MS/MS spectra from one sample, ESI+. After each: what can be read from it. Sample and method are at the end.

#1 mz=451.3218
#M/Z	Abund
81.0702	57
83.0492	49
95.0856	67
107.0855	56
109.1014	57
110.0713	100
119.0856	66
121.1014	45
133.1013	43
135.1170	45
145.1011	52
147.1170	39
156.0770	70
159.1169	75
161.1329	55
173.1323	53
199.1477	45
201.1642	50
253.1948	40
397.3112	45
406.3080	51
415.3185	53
Composition C30H43O3+; not identified further. Class: Prenol lipids. RT = 208 s.
Peak assignments: 81.0702 C6H9+; 83.0492 C5H7O+; 95.0856 C7H11+; 107.0855 C8H11+; 109.1014 C8H13+; 119.0856 C9H11+; 121.1014 C9H13+; 133.1013 C10H13+; 135.1170 C10H15+; 145.1011 C11H13+; 147.1170 C11H15+; 159.1169 C12H15+; 161.1329 C12H17+; 173.1323 C13H17+; 199.1477 C15H19+; 201.1642 C15H21+; 253.1948 C19H25+; 397.3112 C27H41O2+ (C3H2O lost)

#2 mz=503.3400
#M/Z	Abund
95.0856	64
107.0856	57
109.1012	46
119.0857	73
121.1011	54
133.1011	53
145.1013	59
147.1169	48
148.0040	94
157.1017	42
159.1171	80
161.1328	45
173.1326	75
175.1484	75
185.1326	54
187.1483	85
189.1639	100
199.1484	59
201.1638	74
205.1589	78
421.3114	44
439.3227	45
Candidate ion formulas, none certain: C30H48ClN2O2+ 0.11. Mass differences fit CH2O2 + H2O to 439.3227. Fragments with one fitting formula: 173.1326 C13H17+, 161.1328 C12H17+, 159.1171 C12H15+, 157.1017 C12H13+, 147.1169 C11H15+, 145.1013 C11H13+, 133.1011 C10H13+, 121.1011 C9H13+, 119.0857 C9H11+, 109.1012 C8H13+, 107.0856 C8H11+, 95.0856 C7H11+. RT = 228 s

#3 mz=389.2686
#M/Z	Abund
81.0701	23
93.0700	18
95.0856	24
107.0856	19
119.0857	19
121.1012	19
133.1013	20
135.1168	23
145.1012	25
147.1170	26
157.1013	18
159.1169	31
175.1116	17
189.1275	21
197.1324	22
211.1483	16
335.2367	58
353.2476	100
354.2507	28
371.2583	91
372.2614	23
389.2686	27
Likely CC(CCC(=O)O)C1CCC2C3C(O)C(O)C4CC(O)CCC4(C)C3CC(O)C12C or a close isomer (C24H40O6, [M+H-2H2O]+). Class: Steroids and steroid derivatives. RT = 253 s.
Ranked candidates: 3beta,7alpha,12alpha-Trihydroxychol-5-en-24-oic Acid, CC(CCC(=O)O)C1CCC2C3C(O)C=C4CC(O)CCC4(C)C3CC(O)C12C as [M+H-H2O]+ 0.11; CC(CCC(=O)O)C1CCC2C3C(O)C(O)C4CC(O)CCC4(C)C3CC(O)C12C as [M+H-2H2O]+ 0.05; CC(CCC(=O)O)C1CCC2C3C(=O)C(O)C4CC(O)CCC4(C)C3CCC12C as [M+H-H2O]+ 0.04; other 0.80
Peak assignments: 81.0701 C6H9+; 93.0700 C7H9+; 95.0856 C7H11+; 107.0856 C8H11+; 119.0857 C9H11+; 121.1012 C9H13+; 133.1013 C10H13+; 135.1168 C10H15+; 145.1012 C11H13+; 147.1170 C11H15+; 157.1013 C12H13+; 159.1169 C12H15+; 175.1116 C12H15O+; 189.1275 C13H17O+; 197.1324 C15H17+; 211.1483 C16H19+; 335.2367 C24H31O+ (3 H2O lost); 353.2476 C24H33O2+ (2 H2O lost); 371.2583 C24H35O3+ (H2O lost); 389.2686 precursor

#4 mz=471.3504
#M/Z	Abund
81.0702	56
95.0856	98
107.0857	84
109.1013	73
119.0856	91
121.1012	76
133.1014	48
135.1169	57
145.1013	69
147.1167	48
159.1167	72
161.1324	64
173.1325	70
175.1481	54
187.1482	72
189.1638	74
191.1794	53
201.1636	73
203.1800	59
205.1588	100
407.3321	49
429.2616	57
Candidate ion formulas, none certain: C27H51O4S+ 0.41. Fragments with one fitting formula: 173.1325 C13H17+, 161.1324 C12H17+, 159.1167 C12H15+, 147.1167 C11H15+, 145.1013 C11H13+, 135.1169 C10H15+, 133.1014 C10H13+, 121.1012 C9H13+, 119.0856 C9H11+, 109.1013 C8H13+, 107.0857 C8H11+, 95.0856 C7H11+, 81.0702 C6H9+. RT = 249 s

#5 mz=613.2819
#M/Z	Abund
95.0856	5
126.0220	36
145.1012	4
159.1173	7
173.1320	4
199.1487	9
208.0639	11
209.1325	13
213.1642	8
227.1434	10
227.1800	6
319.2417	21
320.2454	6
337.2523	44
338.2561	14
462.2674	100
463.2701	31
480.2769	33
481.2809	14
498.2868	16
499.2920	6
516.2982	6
Tentatively 3-Sulfocholyltaurine, CC(CCC(=O)NCCS(=O)(=O)O)C1CCC2C3C(O)CC4CC(OS(=O)(=O)O)CCC4(C)C3CC(O)C12C or a related isomer (C26H45NO10S2, [M+NH4]+). RT = 260 s.
Ranked candidates for C26H45NO10S2 [M+NH4]+: 3-Sulfocholyltaurine, CC(CCC(=O)NCCS(=O)(=O)O)C1CCC2C3C(O)CC4CC(OS(=O)(=O)O)CCC4(C)C3CC(O)C12C 0.28; CC(CCC(=O)NCCS(=O)(=O)O)C1CCC2C3C(OS(=O)(=O)O)CC4CC(O)CCC4(C)C3CC(O)C12C 0.14; CC(CCC(=O)NCCS(=O)(=O)O)C1CCC2C3C(O)CC4CC(O)CCC4(C)C3CC(OS(=O)(=O)O)C12C (in silico) 0.03; other 0.55
Peak assignments: 95.0856 C7H11+; 126.0220 C2H8NO3S+; 145.1012 C11H13+; 159.1173 C12H15+; 173.1320 C13H17+; 199.1487 C15H19+; 208.0639 C7H14NO4S+; 213.1642 C16H21+; 227.1434 C16H19O+; 227.1800 C17H23+; 462.2674 C22H40NO9+; 516.2982 C26H46NO7S+ (H3NO3S lost)

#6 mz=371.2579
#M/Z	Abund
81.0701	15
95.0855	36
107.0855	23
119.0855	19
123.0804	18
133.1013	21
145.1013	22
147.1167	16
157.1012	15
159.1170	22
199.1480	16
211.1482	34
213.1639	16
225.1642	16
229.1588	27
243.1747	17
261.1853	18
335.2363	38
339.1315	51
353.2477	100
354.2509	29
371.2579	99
C24H35O3+; most likely C24H38O5 as [M+H-2H2O]+. No structure assigned. Class: Steroids and steroid derivatives. RT = 215 s.
Ranked candidates for C24H38O5 [M+H-2H2O]+: CC(CCC(=O)O)C1CCC2C3C(=CC(O)C12C)C1(C)CCC(O)CC1CC3O 0.12; CC(CCC(=O)O)C1CCC2C3C(=O)C(O)C4CC(O)CCC4(C)C3CCC12C 0.10; CC(CCC(=O)O)C1CCC2C3C(O)C=C4CC(O)CCC4(C)C3C(O)CC12C 0.03; other 0.75
Peak assignments: 81.0701 C6H9+; 95.0855 C7H11+; 107.0855 C8H11+; 119.0855 C9H11+; 123.0804 C8H11O+; 133.1013 C10H13+; 145.1013 C11H13+; 147.1167 C11H15+; 157.1012 C12H13+; 159.1170 C12H15+; 199.1480 C15H19+; 211.1482 C16H19+; 213.1639 C16H21+; 225.1642 C17H21+; 229.1588 C16H21O+; 243.1747 C17H23O+; 261.1853 C17H25O2+; 335.2363 C24H31O+ (2 H2O lost); 353.2477 C24H33O2+ (H2O lost); 371.2579 precursor

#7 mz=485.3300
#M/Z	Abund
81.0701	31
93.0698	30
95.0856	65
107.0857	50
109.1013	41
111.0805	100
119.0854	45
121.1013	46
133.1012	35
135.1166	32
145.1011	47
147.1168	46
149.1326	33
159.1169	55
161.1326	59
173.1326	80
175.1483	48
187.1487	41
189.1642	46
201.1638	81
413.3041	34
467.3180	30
C30H45O5+; most likely C30H44O5 as [M+H]+. No structure assigned. Class: Prenol lipids. RT = 238 s.
Peak assignments: 81.0701 C6H9+; 93.0698 C7H9+; 95.0856 C7H11+; 107.0857 C8H11+; 109.1013 C8H13+; 111.0805 C7H11O+; 119.0854 C9H11+; 121.1013 C9H13+; 133.1012 C10H13+; 135.1166 C10H15+; 145.1011 C11H13+; 147.1168 C11H15+; 149.1326 C11H17+; 159.1169 C12H15+; 161.1326 C12H17+; 173.1326 C13H17+; 175.1483 C13H19+; 187.1487 C14H19+; 189.1642 C14H21+; 201.1638 C15H21+; 413.3041 C27H41O3+ (C3H4O2 lost); 467.3180 C30H43O4+ (H2O lost)

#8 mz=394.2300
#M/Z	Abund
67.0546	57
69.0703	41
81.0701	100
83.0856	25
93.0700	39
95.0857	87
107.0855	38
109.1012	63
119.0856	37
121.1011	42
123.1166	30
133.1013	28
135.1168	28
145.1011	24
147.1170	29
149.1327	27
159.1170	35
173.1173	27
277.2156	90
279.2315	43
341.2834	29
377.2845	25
Fragments with one fitting formula: 159.1170 C12H15+, 149.1327 C11H17+, 147.1170 C11H15+, 145.1011 C11H13+, 135.1168 C10H15+, 133.1013 C10H13+, 123.1166 C9H15+, 121.1011 C9H13+, 119.0856 C9H11+, 109.1012 C8H13+, 107.0855 C8H11+, 95.0857 C7H11+, 93.0700 C7H9+, 83.0856 C6H11+, 81.0701 C6H9+, 69.0703 C5H9+, 67.0546 C5H7+. RT = 230 s

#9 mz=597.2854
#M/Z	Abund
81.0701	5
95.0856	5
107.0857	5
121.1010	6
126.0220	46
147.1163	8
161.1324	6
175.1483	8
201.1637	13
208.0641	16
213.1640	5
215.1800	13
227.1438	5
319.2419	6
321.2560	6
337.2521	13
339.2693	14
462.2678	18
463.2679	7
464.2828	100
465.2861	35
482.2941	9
Tentatively Taurochenodeoxycholic acid 3-sulfate, CC(CCC(=O)NCCS(=O)(=O)O)C1CCC2C3C(O)CC4CC(OS(=O)(=O)O)CCC4(C)C3CCC12C or a related isomer (C26H45NO9S2, [M+NH4]+). RT = 252 s.
Ranked candidates for C26H45NO9S2 [M+NH4]+: Taurochenodeoxycholic acid 3-sulfate, CC(CCC(=O)NCCS(=O)(=O)O)C1CCC2C3C(O)CC4CC(OS(=O)(=O)O)CCC4(C)C3CCC12C 0.18; Taurochenodeoxycholic acid 7-sulfate, CC(CCC(=O)NCCS(=O)(=O)O)C1CCC2C3C(OS(=O)(=O)O)CC4CC(O)CCC4(C)C3CCC12C 0.04; other 0.78
Peak assignments: 81.0701 C6H9+; 95.0856 C7H11+; 107.0857 C8H11+; 121.1010 C9H13+; 126.0220 C2H8NO3S+; 147.1163 C11H15+; 161.1324 C12H17+; 175.1483 C13H19+; 201.1637 C15H21+; 208.0641 C7H14NO4S+; 213.1640 C16H21+; 215.1800 C16H23+; 227.1438 C16H19O+; 339.2693 C24H35O+; 464.2828 C22H42NO9+; 482.2941 C23H48NO5S2+

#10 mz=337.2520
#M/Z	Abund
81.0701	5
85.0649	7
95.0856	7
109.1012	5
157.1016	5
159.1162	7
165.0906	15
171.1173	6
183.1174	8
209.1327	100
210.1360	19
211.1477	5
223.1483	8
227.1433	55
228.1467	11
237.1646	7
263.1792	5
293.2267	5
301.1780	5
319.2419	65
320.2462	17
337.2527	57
Ion formula probably C24H33O+. Possibly formed in the source. RT = 257 s.
Peak assignments: 81.0701 C6H9+; 85.0649 C5H9O+; 95.0856 C7H11+; 109.1012 C8H13+; 157.1016 C12H13+; 159.1162 C12H15+; 171.1173 C13H15+; 183.1174 C14H15+; 209.1327 C16H17+; 211.1477 C16H19+; 223.1483 C17H19+; 227.1433 C16H19O+; 237.1646 C18H21+; 263.1792 C20H23+ (C4H10O lost); 293.2267 C22H29+ (C2H4O lost); 319.2419 C24H31+ (H2O lost); 337.2527 precursor

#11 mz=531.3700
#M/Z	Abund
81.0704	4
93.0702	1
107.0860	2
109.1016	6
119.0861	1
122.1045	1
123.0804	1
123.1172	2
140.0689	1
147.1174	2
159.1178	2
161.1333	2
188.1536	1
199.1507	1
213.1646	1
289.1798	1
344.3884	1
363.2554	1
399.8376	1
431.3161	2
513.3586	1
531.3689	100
Candidate ion formulas, none certain: C33H47N4O2+ 0.10. Mass differences fit H2O to 513.3586. Fragments with one fitting formula: 161.1333 C12H17+, 159.1178 C12H15+, 147.1174 C11H15+, 123.1172 C9H15+, 119.0861 C9H11+, 109.1016 C8H13+, 107.0860 C8H11+, 93.0702 C7H9+, 81.0704 C6H9+. RT = 240 s

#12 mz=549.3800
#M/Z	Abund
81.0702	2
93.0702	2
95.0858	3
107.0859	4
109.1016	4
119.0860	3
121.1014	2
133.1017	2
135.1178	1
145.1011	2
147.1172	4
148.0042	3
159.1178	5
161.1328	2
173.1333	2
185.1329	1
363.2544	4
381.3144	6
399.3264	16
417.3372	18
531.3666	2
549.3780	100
Ion formula probably C32H53O7+. RT = 212 s.
Peak assignments: 81.0702 C6H9+; 93.0702 C7H9+; 95.0858 C7H11+; 107.0859 C8H11+; 109.1016 C8H13+; 119.0860 C9H11+; 121.1014 C9H13+; 133.1017 C10H13+; 135.1178 C10H15+; 145.1011 C11H13+; 147.1172 C11H15+; 159.1178 C12H15+; 161.1328 C12H17+; 173.1333 C13H17+; 185.1329 C14H17+; 363.2544 C22H35O4+; 381.3144 C27H41O+; 399.3264 C27H43O2+; 417.3372 C27H45O3+; 531.3666 C32H51O6+ (H2O lost); 549.3780 precursor

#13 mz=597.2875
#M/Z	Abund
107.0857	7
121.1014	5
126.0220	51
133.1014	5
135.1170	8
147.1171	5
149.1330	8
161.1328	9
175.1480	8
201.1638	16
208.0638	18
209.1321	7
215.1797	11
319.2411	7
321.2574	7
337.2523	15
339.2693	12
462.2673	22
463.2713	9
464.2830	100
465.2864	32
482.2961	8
Tentatively Taurochenodeoxycholic acid 3-sulfate, CC(CCC(=O)NCCS(=O)(=O)O)C1CCC2C3C(O)CC4CC(OS(=O)(=O)O)CCC4(C)C3CCC12C or a related isomer (C26H45NO9S2, [M+NH4]+). RT = 241 s.
Ranked candidates for C26H45NO9S2 [M+NH4]+: Taurochenodeoxycholic acid 3-sulfate, CC(CCC(=O)NCCS(=O)(=O)O)C1CCC2C3C(O)CC4CC(OS(=O)(=O)O)CCC4(C)C3CCC12C 0.18; Taurochenodeoxycholic acid 7-sulfate, CC(CCC(=O)NCCS(=O)(=O)O)C1CCC2C3C(OS(=O)(=O)O)CC4CC(O)CCC4(C)C3CCC12C 0.04; other 0.78
Peak assignments: 107.0857 C8H11+; 121.1014 C9H13+; 126.0220 C2H8NO3S+; 133.1014 C10H13+; 135.1170 C10H15+; 147.1171 C11H15+; 149.1330 C11H17+; 161.1328 C12H17+; 175.1480 C13H19+; 201.1638 C15H21+; 208.0638 C7H14NO4S+; 215.1797 C16H23+; 339.2693 C24H35O+; 462.2673 C22H40NO9+; 464.2830 C22H42NO9+; 482.2961 C23H48NO5S2+

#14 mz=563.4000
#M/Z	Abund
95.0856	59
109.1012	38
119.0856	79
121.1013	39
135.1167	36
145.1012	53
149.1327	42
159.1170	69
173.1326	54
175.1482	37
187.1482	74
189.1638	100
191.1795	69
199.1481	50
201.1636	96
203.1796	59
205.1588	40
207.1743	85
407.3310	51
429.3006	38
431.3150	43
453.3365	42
Candidate ion formulas, none certain: C39H51N2O+ 0.11. Fragments with one fitting formula: 173.1326 C13H17+, 159.1170 C12H15+, 149.1327 C11H17+, 145.1012 C11H13+, 135.1167 C10H15+, 121.1013 C9H13+, 119.0856 C9H11+, 109.1012 C8H13+, 95.0856 C7H11+. RT = 237 s

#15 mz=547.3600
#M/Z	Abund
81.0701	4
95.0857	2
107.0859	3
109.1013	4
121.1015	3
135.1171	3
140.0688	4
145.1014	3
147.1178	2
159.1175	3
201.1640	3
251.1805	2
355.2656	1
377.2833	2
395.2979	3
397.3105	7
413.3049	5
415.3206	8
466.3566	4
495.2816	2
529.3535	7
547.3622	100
Ion formula probably C32H51O7+. This scan alone may not settle the call. RT = 230 s.
Peak assignments: 81.0701 C6H9+; 95.0857 C7H11+; 107.0859 C8H11+; 109.1013 C8H13+; 121.1015 C9H13+; 135.1171 C10H15+; 145.1014 C11H13+; 147.1178 C11H15+; 159.1175 C12H15+; 201.1640 C15H21+; 251.1805 C19H23+; 355.2656 C24H35O2+; 395.2979 C20H43O7+; 397.3105 C27H41O2+; 413.3049 C27H41O3+; 415.3206 C27H43O3+; 529.3535 C32H49O6+ (H2O lost); 547.3622 precursor

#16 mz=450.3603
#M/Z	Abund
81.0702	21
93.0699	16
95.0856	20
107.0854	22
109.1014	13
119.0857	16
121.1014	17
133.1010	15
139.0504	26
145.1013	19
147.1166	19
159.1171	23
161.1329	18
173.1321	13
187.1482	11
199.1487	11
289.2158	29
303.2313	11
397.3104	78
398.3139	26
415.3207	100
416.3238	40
C27H48NO4+; most likely C27H44O4 as [M+NH4]+. No structure assigned. Class: Steroids and steroid derivatives. RT = 247 s.
Ranked candidates for C27H44O4 [M+NH4]+: 3beta,7alpha-Dihydroxy-5-cholestenoate, CC(CCCC(C)C1CCC2C3C(O)C=C4CC(O)CCC4(C)C3CCC12C)C(=O)O 0.17; CC(CCCC(C)C1CCC2C3=CCC4CC(O)CCC4(C)C3CC(O)C21C)C(=O)O (in silico) 0.03; other 0.80
Peak assignments: 81.0702 C6H9+; 93.0699 C7H9+; 95.0856 C7H11+; 107.0854 C8H11+; 109.1014 C8H13+; 119.0857 C9H11+; 121.1014 C9H13+; 133.1010 C10H13+; 145.1013 C11H13+; 147.1166 C11H15+; 159.1171 C12H15+; 161.1329 C12H17+; 173.1321 C13H17+; 187.1482 C14H19+; 199.1487 C15H19+; 289.2158 C19H29O2+; 303.2313 C20H31O2+; 397.3104 C27H41O2+ (2 H2O + NH3 lost); 415.3207 C27H43O3+ (H2O + NH3 lost)

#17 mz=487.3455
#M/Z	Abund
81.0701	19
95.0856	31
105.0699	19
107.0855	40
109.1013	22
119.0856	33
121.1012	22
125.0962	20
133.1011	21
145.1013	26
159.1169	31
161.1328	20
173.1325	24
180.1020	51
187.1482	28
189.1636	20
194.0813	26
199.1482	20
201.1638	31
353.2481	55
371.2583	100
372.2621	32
C30H47O5+; most likely C30H46O5 as [M+H]+. No structure assigned. RT = 218 s.
Peak assignments: 81.0701 C6H9+; 95.0856 C7H11+; 105.0699 C8H9+; 107.0855 C8H11+; 109.1013 C8H13+; 119.0856 C9H11+; 121.1012 C9H13+; 125.0962 C8H13O+; 133.1011 C10H13+; 145.1013 C11H13+; 159.1169 C12H15+; 161.1328 C12H17+; 173.1325 C13H17+; 187.1482 C14H19+; 189.1636 C14H21+; 199.1482 C15H19+; 201.1638 C15H21+; 353.2481 C24H33O2+; 371.2583 C24H35O3+

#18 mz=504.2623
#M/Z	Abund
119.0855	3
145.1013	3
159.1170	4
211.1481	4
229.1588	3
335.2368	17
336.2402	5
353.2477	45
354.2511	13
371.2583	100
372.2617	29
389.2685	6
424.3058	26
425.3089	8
Ion formula probably C24H42NO8S+. RT = 218 s

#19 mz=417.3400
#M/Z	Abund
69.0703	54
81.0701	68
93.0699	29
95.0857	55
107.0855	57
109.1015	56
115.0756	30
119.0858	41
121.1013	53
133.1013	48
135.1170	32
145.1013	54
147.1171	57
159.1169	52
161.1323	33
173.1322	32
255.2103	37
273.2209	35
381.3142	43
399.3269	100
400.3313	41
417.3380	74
C27H45O3+; most likely C27H48O5 as [M+H-2H2O]+. No structure assigned. Class: Steroids and steroid derivatives. RT = 213 s.
Ranked candidates for C27H48O5 [M+H-2H2O]+: CC(CO)CC(O)CC(C)C1CCC2C3C(O)CC4CC(O)CCC4(C)C3CC(O)C12C 0.06; Latimerol, CC(CCCC(CO)CO)C1CCC2C3C(O)CC4CC(O)CCC4(C)C3CC(O)C12C 0.05; 5beta-Bufol, CC(CCCC(C)(O)CO)C1CCC2C3C(O)CC4CC(O)CCC4(C)C3CC(O)C12C 0.04; other 0.85
Peak assignments: 69.0703 C5H9+; 81.0701 C6H9+; 93.0699 C7H9+; 95.0857 C7H11+; 107.0855 C8H11+; 109.1015 C8H13+; 115.0756 C6H11O2+; 119.0858 C9H11+; 121.1013 C9H13+; 133.1013 C10H13+; 135.1170 C10H15+; 145.1013 C11H13+; 147.1171 C11H15+; 159.1169 C12H15+; 161.1323 C12H17+; 173.1322 C13H17+; 255.2103 C19H27+; 273.2209 C19H29O+; 381.3142 C27H41O+ (2 H2O lost); 399.3269 C27H43O2+ (H2O lost); 417.3380 precursor

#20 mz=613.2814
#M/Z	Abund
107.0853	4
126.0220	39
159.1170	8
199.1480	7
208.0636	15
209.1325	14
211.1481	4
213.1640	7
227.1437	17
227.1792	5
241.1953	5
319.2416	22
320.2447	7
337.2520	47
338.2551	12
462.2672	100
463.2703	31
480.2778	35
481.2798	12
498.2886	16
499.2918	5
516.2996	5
Tentatively 3-Sulfocholyltaurine, CC(CCC(=O)NCCS(=O)(=O)O)C1CCC2C3C(O)CC4CC(OS(=O)(=O)O)CCC4(C)C3CC(O)C12C or a related isomer (C26H45NO10S2, [M+NH4]+). RT = 238 s.
Ranked candidates for C26H45NO10S2 [M+NH4]+: 3-Sulfocholyltaurine, CC(CCC(=O)NCCS(=O)(=O)O)C1CCC2C3C(O)CC4CC(OS(=O)(=O)O)CCC4(C)C3CC(O)C12C 0.28; CC(CCC(=O)NCCS(=O)(=O)O)C1CCC2C3C(OS(=O)(=O)O)CC4CC(O)CCC4(C)C3CC(O)C12C 0.14; CC(CCC(=O)NCCS(=O)(=O)O)C1CCC2C3C(O)CC4CC(O)CCC4(C)C3CC(OS(=O)(=O)O)C12C (in silico) 0.03; other 0.55
Peak assignments: 107.0853 C8H11+; 126.0220 C2H8NO3S+; 159.1170 C12H15+; 199.1480 C15H19+; 208.0636 C7H14NO4S+; 211.1481 C16H19+; 213.1640 C16H21+; 227.1437 C16H19O+; 227.1792 C17H23+; 241.1953 C18H25+; 462.2672 C22H40NO9+; 480.2778 C22H42NO10+; 498.2886 C23H48NO6S2+; 516.2996 C26H46NO7S+ (H3NO3S lost)

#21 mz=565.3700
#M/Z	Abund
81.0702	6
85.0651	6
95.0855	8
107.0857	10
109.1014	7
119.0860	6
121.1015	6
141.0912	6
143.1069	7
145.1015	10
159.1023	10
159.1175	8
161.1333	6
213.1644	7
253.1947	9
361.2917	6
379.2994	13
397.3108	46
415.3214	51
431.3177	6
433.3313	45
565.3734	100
Ion formula probably C32H53O8+. RT = 211 s.
Peak assignments: 81.0702 C6H9+; 85.0651 C5H9O+; 95.0855 C7H11+; 107.0857 C8H11+; 109.1014 C8H13+; 119.0860 C9H11+; 121.1015 C9H13+; 141.0912 C8H13O2+; 143.1069 C8H15O2+; 145.1015 C11H13+; 159.1023 C8H15O3+; 159.1175 C12H15+; 161.1333 C12H17+; 213.1644 C16H21+; 253.1947 C19H25+; 397.3108 C27H41O2+; 415.3214 C27H43O3+; 431.3177 C27H43O4+; 433.3313 C27H45O4+; 565.3734 precursor

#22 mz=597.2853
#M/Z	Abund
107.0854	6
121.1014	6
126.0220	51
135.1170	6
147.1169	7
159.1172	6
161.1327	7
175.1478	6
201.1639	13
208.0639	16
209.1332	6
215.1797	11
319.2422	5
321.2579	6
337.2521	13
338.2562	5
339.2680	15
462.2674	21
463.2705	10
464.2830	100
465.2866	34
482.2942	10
Tentatively Taurochenodeoxycholic acid 3-sulfate, CC(CCC(=O)NCCS(=O)(=O)O)C1CCC2C3C(O)CC4CC(OS(=O)(=O)O)CCC4(C)C3CCC12C or a related isomer (C26H45NO9S2, [M+NH4]+). RT = 231 s.
Ranked candidates for C26H45NO9S2 [M+NH4]+: Taurochenodeoxycholic acid 3-sulfate, CC(CCC(=O)NCCS(=O)(=O)O)C1CCC2C3C(O)CC4CC(OS(=O)(=O)O)CCC4(C)C3CCC12C 0.18; Taurochenodeoxycholic acid 7-sulfate, CC(CCC(=O)NCCS(=O)(=O)O)C1CCC2C3C(OS(=O)(=O)O)CC4CC(O)CCC4(C)C3CCC12C 0.04; other 0.78
Peak assignments: 107.0854 C8H11+; 121.1014 C9H13+; 126.0220 C2H8NO3S+; 135.1170 C10H15+; 147.1169 C11H15+; 159.1172 C12H15+; 161.1327 C12H17+; 175.1478 C13H19+; 201.1639 C15H21+; 208.0639 C7H14NO4S+; 215.1797 C16H23+; 339.2680 C24H35O+; 462.2674 C22H40NO9+; 464.2830 C22H42NO9+; 482.2942 C23H48NO5S2+

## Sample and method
Sample origin: Mus musculus
MS platform: Q Exactive
Study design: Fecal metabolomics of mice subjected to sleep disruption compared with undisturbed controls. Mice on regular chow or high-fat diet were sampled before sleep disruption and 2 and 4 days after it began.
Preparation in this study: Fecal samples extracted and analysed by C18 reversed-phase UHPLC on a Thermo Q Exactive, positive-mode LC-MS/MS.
Strain: C57BL/6N
Medium: high-fat diet
Treatment: control (no sleep disruption)
Material: feces
Latitude and longitude as deposited: 42.06 N, 87.67 W
Method: C18 RP UHPLC, Q Exactive, positive mode
Time: day 4 of sleep disruption
Dataset: ONR MouseStudy
Keywords: Sleep Disruption
